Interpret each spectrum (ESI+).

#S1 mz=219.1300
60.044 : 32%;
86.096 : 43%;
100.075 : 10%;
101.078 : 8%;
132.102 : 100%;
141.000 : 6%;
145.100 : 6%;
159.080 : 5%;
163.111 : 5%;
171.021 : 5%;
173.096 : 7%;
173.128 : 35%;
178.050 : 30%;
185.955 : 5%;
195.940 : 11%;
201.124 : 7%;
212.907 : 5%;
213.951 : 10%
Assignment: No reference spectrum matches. No confident formula. Retention time: 71 s.

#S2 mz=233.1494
56.049 : 4% "C3H6N+";
74.060 : 100% "C3H8NO+";
86.096 : 22% "C5H12N+";
132.102 : 56% "C6H14NO2+";
145.100 : 4%;
169.132 : 7%;
184.955 : 4%;
187.085 : 8%;
187.111 : 5%;
187.144 : 26% "C9H19N2O2+";
188.105 : 4%;
194.940 : 24%;
205.063 : 4%;
212.951 : 22%;
215.089 : 43%
Assignment: Likely formula C10H20N2O4 ([M+H]+, ion C10H21N2O4+). Class: Carboxylic acids and derivatives. This scan alone may not settle the call. Confidence 0.92. Retention time: 75 s.

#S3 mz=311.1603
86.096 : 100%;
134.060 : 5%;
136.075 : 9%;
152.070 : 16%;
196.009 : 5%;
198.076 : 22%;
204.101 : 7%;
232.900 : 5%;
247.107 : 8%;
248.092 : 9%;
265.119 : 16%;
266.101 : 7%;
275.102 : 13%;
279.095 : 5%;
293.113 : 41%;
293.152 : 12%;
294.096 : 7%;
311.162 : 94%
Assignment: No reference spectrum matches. No confident formula. Precursor loses C2H6O to 265.119. Small ions: 86.096 C5H12N+. Often a marker: 86.096 (leucine or isoleucine immonium); isomers are possible. Retention time: 76 s.

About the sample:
Source given for the study: environmental samples
Acquired on: Q Exactive
Preparation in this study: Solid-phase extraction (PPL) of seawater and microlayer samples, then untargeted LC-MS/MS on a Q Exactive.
Sample metadata: material: sea surface microlayer; setting: seaspray mesocosm; extract: solid-phase extraction (PPL)
Study: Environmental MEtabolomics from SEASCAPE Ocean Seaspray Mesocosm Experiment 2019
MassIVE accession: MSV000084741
